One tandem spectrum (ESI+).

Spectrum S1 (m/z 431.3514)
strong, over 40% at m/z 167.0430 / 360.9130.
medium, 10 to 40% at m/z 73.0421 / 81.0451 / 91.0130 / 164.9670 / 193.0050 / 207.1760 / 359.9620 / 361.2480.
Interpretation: No formula scored well. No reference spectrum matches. It comes off at 2261 s.

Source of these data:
Species: Homo sapiens
Acquired on: Orbitrap Eclipse
Sample metadata: method: MS/MS in quadrupole linear ion trap; material: plasma (NIST SRM 1950 reference material)
Data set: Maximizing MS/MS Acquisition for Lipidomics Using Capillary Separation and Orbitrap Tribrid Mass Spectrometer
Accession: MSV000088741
